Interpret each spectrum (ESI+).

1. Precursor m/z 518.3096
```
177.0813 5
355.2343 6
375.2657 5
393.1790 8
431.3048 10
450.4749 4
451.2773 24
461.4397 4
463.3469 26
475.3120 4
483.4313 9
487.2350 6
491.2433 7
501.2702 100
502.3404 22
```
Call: Tentative composition C29H44NO7+. This ion alone may not settle the call. Retention 7.2 min.

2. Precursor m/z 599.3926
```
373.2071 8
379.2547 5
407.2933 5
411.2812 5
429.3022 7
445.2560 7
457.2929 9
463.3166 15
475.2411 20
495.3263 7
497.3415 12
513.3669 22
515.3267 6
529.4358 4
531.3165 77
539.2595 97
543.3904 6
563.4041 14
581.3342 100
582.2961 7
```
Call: Tentative composition C36H55O7+. A better scan would help confirm this. Much of the strong signal is not assigned to this ion. Retention 7.3 min.

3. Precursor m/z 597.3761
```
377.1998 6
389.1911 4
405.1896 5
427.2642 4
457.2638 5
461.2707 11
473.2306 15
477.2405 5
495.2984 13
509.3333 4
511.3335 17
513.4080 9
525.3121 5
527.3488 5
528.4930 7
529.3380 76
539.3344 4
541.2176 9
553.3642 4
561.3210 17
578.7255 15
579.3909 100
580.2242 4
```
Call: Composition C36H53O7+; not identified further. A better scan would help confirm this. Much of the strong signal is not assigned to this ion. Retention 7.3 min.

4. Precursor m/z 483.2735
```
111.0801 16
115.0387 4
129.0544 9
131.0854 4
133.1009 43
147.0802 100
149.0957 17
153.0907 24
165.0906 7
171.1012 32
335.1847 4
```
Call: Tentative composition C29H39O6+. Confidence 0.56. Retention 7.3 min.
Annotated peaks: 111.0801 C7H11O+; 115.0387 C5H7O3+; 129.0544 C6H9O3+; 131.0854 C10H11+; 133.1009 C10H13+; 147.0802 C10H11O+; 149.0957 C10H13O+; 153.0907 C9H13O2+; 165.0906 C10H13O2+; 171.1012 C9H15O3+; 335.1847 C19H27O5+
Possible structures for C29H38O6 [M+H]+ (probability): C=CCC1OC(c2ccc(CCC)cc2)OC2C(C(O)CO)OC(c3ccc(CCC)cc3)OC12 (11%); not listed (89%)

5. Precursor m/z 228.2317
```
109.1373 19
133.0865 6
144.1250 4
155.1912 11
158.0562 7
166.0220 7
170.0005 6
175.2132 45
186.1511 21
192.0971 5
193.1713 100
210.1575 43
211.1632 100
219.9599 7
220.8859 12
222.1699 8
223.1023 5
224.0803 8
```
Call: Tentative composition C14H30NO+. A better scan would help confirm this. Much of the strong signal is not assigned to this ion. Retention 7.4 min.

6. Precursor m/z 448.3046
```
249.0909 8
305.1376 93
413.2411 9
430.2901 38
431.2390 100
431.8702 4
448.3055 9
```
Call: Composition C26H42NO5+; not identified further. A better scan would help confirm this. Retention 7.4 min.

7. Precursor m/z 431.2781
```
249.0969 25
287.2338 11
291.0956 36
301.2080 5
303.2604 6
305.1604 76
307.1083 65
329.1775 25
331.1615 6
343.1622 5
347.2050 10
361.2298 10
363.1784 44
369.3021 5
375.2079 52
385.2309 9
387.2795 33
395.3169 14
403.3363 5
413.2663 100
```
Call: Tentative composition C26H39O5+. Much of the strong signal is not assigned to this ion. Retention 7.4 min.

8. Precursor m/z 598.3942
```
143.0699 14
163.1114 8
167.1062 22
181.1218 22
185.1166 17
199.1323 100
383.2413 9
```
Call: Likely ADC toxin 1, CCC1CC2CCC(O2)C(C)C(=O)OC(CC)CC2CCC(O2)C(C)C(=O)OC(C)CC2CCC(O2)C(C)C(=O)O1 (C32H52O9, [M+NH4]+). Class: Macrolides and analogues. Confidence 0.78. Retention 7.4 min.
Annotated peaks: 143.0699 C7H11O3+; 163.1114 C11H15O+; 167.1062 C10H15O2+; 181.1218 C11H17O2+; 185.1166 C10H17O3+; 199.1323 C11H19O3+; 383.2413 C21H35O6+
Possible structures for C32H52O9 [M+NH4]+ (probability): ADC toxin 1, CCC1CC2CCC(O2)C(C)C(=O)OC(CC)CC2CCC(O2)C(C)C(=O)OC(C)CC2CCC(O2)C(C)C(=O)O1 (78%); not listed (22%)

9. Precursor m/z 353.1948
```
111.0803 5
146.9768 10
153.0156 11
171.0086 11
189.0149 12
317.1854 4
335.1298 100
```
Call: Composition C19H29O6+; not identified further. A better scan would help confirm this. Much of the strong signal is not assigned to this ion. Retention 7.5 min.

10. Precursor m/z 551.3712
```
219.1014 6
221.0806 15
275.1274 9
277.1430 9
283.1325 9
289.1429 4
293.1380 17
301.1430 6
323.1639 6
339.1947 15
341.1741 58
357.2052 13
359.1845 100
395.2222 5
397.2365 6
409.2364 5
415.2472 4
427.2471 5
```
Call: Likely formula C35H50O5 ([M+H]+, ion C35H51O5+). Class: Prenol lipids. Confidence 0.75. Retention 7.6 min.
Annotated peaks: 219.1014 C13H15O3+; 221.0806 C12H13O4+; 275.1274 C16H19O4+; 277.1430 C16H21O4+; 283.1325 C18H19O3+; 289.1429 C17H21O4+; 293.1380 C16H21O5+; 301.1430 C18H21O4+; 323.1639 C21H23O3+; 339.1947 C22H27O3+; 341.1741 C21H25O4+; 357.2052 C22H29O4+; 359.1845 C21H27O5+; 395.2222 C25H31O4+; 397.2365 C25H33O4+; 409.2364 C26H33O4+; 415.2472 C25H35O5+; 427.2471 C26H35O5+

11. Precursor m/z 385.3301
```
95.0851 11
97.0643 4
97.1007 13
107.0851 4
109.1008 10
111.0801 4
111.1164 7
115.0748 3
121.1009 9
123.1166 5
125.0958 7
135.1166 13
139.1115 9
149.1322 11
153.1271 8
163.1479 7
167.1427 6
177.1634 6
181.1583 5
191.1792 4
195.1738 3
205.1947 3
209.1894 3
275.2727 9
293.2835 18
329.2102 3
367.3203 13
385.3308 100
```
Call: A weak lead: MG 20:1, C23H44O4, [M+H]+. Confidence 0.59. Retention 7.6 min.
Annotated peaks: 95.0851 C7H11+; 97.0643 C6H9O+; 97.1007 C7H13+; 107.0851 C8H11+; 109.1008 C8H13+; 111.0801 C7H11O+; 111.1164 C8H15+; 115.0748 C6H11O2+; 121.1009 C9H13+; 123.1166 C9H15+; 125.0958 C8H13O+; 135.1166 C10H15+; 139.1115 C9H15O+; 149.1322 C11H17+; 153.1271 C10H17O+; 163.1479 C12H19+; 167.1427 C11H19O+; 177.1634 C13H21+; 181.1583 C12H21O+; 191.1792 C14H23+; 195.1738 C13H23O+; 205.1947 C15H25+; 209.1894 C14H25O+; 275.2727 C20H35+; 293.2835 C20H37O+; 367.3203 C23H43O3+; 385.3308 precursor

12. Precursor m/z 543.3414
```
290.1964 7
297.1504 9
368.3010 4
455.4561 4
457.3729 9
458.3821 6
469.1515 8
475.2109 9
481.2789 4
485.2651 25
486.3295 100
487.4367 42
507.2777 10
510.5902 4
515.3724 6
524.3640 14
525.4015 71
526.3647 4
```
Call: Tentative composition C31H47N2O6+. A better scan would help confirm this. Retention 7.7 min.

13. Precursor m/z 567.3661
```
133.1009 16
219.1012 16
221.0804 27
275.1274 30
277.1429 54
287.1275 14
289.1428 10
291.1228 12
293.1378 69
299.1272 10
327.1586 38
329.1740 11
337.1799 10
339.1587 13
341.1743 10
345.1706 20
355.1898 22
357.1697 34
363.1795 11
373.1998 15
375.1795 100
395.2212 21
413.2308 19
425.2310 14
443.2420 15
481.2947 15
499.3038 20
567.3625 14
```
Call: Likely formula C35H50O6 ([M+H]+, ion C35H51O6+). Confidence 0.88. Retention 7.9 min.
Annotated peaks: 133.1009 C10H13+; 219.1012 C13H15O3+; 221.0804 C12H13O4+; 275.1274 C16H19O4+; 277.1429 C16H21O4+; 287.1275 C17H19O4+; 289.1428 C17H21O4+; 291.1228 C16H19O5+; 293.1378 C16H21O5+; 299.1272 C18H19O4+; 327.1586 C20H23O4+; 329.1740 C20H25O4+; 337.1799 C22H25O3+; 339.1587 C21H23O4+; 341.1743 C21H25O4+; 355.1898 C22H27O4+; 357.1697 C21H25O5+; 363.1795 C20H27O6+; 373.1998 C22H29O5+; 375.1795 C21H27O6+; 395.2212 C25H31O4+; 413.2308 C25H33O5+; 425.2310 C26H33O5+; 443.2420 C26H35O6+; 481.2947 C30H41O5+; 499.3038 C30H43O6+; 567.3625 precursor

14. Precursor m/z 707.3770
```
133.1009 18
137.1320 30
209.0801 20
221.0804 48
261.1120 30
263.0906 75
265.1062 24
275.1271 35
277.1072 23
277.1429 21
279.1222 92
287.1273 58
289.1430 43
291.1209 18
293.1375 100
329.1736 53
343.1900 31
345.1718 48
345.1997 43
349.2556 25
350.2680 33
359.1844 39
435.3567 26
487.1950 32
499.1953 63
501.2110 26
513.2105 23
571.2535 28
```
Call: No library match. Formula: undetermined. Small ions: 137.1320 C10H17+, 133.1009 C10H13+. Retention 7.9 min.

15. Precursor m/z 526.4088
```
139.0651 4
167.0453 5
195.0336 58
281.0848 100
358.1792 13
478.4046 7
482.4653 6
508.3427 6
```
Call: Composition C30H56NO6+; not identified further. A better scan would help confirm this. Retention 7.9 min.

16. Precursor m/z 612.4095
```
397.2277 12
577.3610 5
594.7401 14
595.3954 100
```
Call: Composition C33H58NO9+; not identified further. A better scan would help confirm this. Much of the strong signal is not assigned to this ion. Retention 7.9 min.

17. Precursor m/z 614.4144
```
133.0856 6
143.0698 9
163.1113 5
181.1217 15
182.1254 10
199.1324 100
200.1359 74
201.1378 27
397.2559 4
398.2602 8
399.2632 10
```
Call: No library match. Formula: undetermined. Small ions: 143.0698 C7H11O3+, 133.0856 C6H13O3+. Retention 8.0 min.

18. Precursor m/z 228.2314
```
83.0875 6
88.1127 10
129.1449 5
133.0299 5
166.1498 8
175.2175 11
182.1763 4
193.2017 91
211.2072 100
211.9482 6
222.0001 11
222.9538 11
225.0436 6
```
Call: Tentative composition C14H30NO+. Much of the strong signal is not assigned to this ion. Retention 8.0 min.

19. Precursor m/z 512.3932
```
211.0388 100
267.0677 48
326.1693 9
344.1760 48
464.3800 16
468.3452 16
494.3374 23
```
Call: Tentative composition C29H54NO6+. A better scan would help confirm this. Retention 8.0 min.

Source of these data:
Source given for the study: soil microbial community
Acquired on: LTQ Orbitrap Velos Pro
Time: 30 min after wet-up
Method: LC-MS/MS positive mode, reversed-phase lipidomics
Material: arid grassland soil
Treatment: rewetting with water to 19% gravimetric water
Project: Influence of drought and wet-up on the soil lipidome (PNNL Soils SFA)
